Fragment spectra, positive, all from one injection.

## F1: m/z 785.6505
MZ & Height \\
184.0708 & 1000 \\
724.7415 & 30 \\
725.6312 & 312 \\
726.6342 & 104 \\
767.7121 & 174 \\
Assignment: Tentative composition C45H90N2O6P+. This scan alone may not settle the call. It comes off at 22.6 min.

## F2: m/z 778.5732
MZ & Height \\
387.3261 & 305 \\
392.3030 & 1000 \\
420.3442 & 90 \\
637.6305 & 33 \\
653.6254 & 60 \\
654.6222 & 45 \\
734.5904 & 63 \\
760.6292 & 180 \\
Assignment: Ion formula C45H81NO7P+; adduct and structure open. This scan alone may not settle the call. Estimated probability 0.98. It comes off at 22.4 min.
Peaks: 387.3261 C26H43O2+

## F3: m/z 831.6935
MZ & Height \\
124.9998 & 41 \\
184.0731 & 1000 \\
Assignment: Ion C47H96N2O7P+, likely [M+H]+ of C47H95N2O7P; structure open. Estimated probability 0.83. It comes off at 22.6 min.
Peaks: 124.9998 C2H6O4P+; 184.0731 C5H15NO4P+

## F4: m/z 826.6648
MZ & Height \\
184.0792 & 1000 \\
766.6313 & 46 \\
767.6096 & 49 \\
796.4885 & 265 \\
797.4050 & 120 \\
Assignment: Tentative composition C48H93NO7P+. This scan alone may not settle the call. Some main peaks are unassigned, so the spectrum may be mixed. It comes off at 23.2 min.

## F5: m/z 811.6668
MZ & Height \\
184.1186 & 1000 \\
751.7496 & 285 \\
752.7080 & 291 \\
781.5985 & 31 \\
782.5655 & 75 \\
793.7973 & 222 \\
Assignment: Tentative composition C47H92N2O6P+. This scan alone may not settle the call. Some main peaks are unassigned, so the spectrum may be mixed. It comes off at 22.7 min.

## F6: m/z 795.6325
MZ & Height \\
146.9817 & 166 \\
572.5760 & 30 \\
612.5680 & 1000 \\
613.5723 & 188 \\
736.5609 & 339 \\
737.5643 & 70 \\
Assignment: Ion C44H89N2NaO6P+, likely [M+Na]+ of C44H89N2O6P; structure open. Class: Sphingolipids. Estimated probability 0.78. It comes off at 22.7 min.
Peaks: 146.9817 C2H5NaO4P+; 736.5609 C41H80NNaO6P+ loss of C3H9N

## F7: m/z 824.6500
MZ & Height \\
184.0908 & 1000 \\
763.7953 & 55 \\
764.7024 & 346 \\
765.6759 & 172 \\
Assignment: Tentative composition C48H91NO7P+. This scan alone may not settle the call. Some main peaks are unassigned, so the spectrum may be mixed. It comes off at 23.0 min.

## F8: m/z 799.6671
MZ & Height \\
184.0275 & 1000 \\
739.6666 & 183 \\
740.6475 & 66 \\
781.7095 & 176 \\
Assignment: Ion C46H92N2O6P+, likely [M+H]+ of C46H91N2O6P; structure open. This scan alone may not settle the call. Estimated probability 0.76. It comes off at 23.1 min.
Peaks: 184.0275 C8H9O3P+•

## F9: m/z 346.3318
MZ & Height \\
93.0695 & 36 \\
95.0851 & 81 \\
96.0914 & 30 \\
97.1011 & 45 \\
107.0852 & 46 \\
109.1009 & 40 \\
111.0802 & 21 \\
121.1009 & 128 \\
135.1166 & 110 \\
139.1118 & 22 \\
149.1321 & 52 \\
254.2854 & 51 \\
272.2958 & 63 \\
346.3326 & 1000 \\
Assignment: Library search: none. No formula scored well. Low-mass fragments fit 139.1118 C9H15O+, 135.1166 C10H15+, 121.1009 C9H13+, 111.0802 C7H11O+, 109.1009 C8H13+, 107.0852 C8H11+, 97.1011 C7H13+, 95.0851 C7H11+, 93.0695 C7H9+. It comes off at 22.8 min.

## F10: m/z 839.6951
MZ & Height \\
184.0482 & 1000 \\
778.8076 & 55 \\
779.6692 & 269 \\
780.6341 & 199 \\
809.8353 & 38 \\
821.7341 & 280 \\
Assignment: Tentative composition C49H96N2O6P+. This scan alone may not settle the call. It comes off at 23.3 min.

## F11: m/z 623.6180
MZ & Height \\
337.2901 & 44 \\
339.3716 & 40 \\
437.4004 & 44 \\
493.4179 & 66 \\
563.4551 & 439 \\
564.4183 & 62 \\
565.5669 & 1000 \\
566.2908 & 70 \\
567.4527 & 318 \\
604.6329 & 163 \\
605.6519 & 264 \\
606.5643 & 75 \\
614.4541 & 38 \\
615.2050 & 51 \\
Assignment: Likely inorganic or metal-containing ion. This scan alone may not settle the call. Estimated probability 0.78. It comes off at 22.9 min.

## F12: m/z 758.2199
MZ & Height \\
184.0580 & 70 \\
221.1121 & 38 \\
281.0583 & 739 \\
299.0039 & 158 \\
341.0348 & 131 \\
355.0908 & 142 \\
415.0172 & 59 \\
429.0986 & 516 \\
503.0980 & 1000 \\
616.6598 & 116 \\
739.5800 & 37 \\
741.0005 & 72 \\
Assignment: Likely siloxane background ion. This scan alone may not settle the call. Estimated probability 0.93. It comes off at 22.8 min.

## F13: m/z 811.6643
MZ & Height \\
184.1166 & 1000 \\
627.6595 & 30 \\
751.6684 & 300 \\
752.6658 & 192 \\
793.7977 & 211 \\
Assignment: Tentative composition C47H92N2O6P+. This scan alone may not settle the call. Some main peaks are unassigned, so the spectrum may be mixed. It comes off at 22.2 min.

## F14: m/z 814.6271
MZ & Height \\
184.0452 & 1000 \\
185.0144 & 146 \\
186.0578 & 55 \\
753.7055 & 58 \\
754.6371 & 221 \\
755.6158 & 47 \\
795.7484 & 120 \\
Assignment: Tentative composition C46H89NO8P+. This scan alone may not settle the call. It comes off at 22.2 min.

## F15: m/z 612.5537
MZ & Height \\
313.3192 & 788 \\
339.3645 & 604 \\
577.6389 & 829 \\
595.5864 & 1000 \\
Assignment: Ion formula C37H74NO5+; adduct and structure open. This scan alone may not settle the call. Some main peaks are unassigned, so the spectrum may be mixed. It comes off at 23.3 min.

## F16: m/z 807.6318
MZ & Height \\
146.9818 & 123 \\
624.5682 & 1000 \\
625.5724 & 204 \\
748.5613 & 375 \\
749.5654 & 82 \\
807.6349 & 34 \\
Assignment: Tentatively the lipid SM 40:2;O2 (C45H89N2O6P, [M+Na]+). Estimated probability 0.50. It comes off at 22.3 min.
Peaks: 146.9818 C2H5NaO4P+; 748.5613 C42H80NNaO6P+ loss of C3H9N; 807.6349 C45H89N2NaO6P+ (precursor)

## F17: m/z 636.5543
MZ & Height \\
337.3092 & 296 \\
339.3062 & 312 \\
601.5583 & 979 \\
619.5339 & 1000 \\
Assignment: Tentative composition C39H74NO5+. This scan alone may not settle the call. It comes off at 22.5 min.

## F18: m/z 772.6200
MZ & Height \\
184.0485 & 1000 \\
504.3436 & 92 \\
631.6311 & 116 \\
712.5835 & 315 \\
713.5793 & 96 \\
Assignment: Tentative composition C44H87NO7P+. Estimated probability 0.72. It comes off at 22.8 min.
Peaks: 504.3436 C26H51NO6P+

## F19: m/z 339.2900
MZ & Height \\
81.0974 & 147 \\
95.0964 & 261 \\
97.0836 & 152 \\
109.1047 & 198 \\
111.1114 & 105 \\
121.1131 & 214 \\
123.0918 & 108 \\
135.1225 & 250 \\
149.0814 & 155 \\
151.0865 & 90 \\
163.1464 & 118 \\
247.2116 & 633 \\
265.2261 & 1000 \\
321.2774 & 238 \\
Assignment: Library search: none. No formula scored well. Low-mass fragments fit 123.0918 C7H11N2+. It comes off at 22.6 min.

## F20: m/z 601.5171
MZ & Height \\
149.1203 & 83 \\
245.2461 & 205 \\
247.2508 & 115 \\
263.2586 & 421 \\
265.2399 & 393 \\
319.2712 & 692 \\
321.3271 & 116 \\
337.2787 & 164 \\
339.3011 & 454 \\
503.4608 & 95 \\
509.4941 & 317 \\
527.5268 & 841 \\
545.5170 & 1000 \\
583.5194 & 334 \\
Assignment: Tentative composition C39H69O4+. This scan alone may not settle the call. It comes off at 22.5 min.

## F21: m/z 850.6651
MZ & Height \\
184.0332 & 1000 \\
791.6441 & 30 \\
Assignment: Tentative composition C50H93NO7P+. This scan alone may not settle the call. Some main peaks are unassigned, so the spectrum may be mixed. It comes off at 22.9 min.

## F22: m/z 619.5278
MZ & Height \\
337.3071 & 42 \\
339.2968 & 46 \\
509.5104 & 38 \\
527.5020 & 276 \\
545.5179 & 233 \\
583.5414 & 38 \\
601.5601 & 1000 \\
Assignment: Likely inorganic or metal-containing ion. Estimated probability 0.80. It comes off at 22.6 min.

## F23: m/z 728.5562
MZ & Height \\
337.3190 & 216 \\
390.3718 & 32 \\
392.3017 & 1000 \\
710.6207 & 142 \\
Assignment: Tentative composition C41H79NO7P+. This scan alone may not settle the call. It comes off at 22.1 min.

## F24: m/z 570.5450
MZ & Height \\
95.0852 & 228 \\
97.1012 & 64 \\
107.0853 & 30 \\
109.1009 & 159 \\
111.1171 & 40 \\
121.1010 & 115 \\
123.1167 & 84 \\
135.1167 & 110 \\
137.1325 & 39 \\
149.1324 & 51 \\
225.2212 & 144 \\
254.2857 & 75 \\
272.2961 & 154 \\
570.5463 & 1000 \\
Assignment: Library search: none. No formula scored well. Low-mass fragments fit 149.1324 C11H17+, 137.1325 C10H17+, 135.1167 C10H15+, 123.1167 C9H15+, 121.1010 C9H13+, 111.1171 C8H15+, 109.1009 C8H13+, 107.0853 C8H11+, 97.1012 C7H13+, 95.0852 C7H11+. It comes off at 22.7 min.

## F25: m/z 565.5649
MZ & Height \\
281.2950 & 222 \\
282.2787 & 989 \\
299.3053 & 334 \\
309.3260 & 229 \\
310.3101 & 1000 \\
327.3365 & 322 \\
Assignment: [M+H]+ of C36H72N2O2; probably N-[2-(hexadecanoylamino)ethyl]octadecanamide, CCCCCCCCCCCCCCCCCC(=O)NCCNC(=O)CCCCCCCCCCCCCCC or a near isomer. Class: Fatty Acyls. Estimated probability 0.73. It comes off at 22.9 min.
Peaks: 281.2950 C18H37N2+; 282.2787 C18H36NO+; 299.3053 C18H39N2O+; 309.3260 C20H41N2+; 310.3101 C20H40NO+; 327.3365 C20H43N2O+
Chance of each structure for C36H72N2O2 [M+H]+: N-[2-(hexadecanoylamino)ethyl]octadecanamide, CCCCCCCCCCCCCCCCCC(=O)NCCNC(=O)CCCCCCCCCCCCCCC 0.73; something else 0.27

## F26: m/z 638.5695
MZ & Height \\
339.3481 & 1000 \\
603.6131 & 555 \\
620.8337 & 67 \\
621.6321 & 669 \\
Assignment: Tentative composition C39H76NO5+. Some main peaks are unassigned, so the spectrum may be mixed. It comes off at 23.4 min.

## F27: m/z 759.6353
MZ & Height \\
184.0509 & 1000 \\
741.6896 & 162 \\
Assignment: Probably PE-Cer 41:1;O2, C43H87N2O6P, as [M+H]+. Estimated probability 0.74. It comes off at 22.3 min.

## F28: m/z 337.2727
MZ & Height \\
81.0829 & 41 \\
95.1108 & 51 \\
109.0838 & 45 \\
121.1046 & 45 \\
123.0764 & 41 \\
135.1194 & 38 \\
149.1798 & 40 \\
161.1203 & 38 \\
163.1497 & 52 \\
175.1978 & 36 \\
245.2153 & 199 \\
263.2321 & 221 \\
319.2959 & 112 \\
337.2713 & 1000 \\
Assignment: Tentative composition C21H37O3+. It comes off at 22.6 min.

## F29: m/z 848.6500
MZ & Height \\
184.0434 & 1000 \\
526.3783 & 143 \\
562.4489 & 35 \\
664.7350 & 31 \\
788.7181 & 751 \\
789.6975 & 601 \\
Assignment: Tentative composition C50H91NO7P+. This scan alone may not settle the call. It comes off at 22.8 min.

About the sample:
Acquired on: LTQ Velos ETD
Run type: pooled QC
Method: LC-MS/MS lipidomics, positive mode
Project: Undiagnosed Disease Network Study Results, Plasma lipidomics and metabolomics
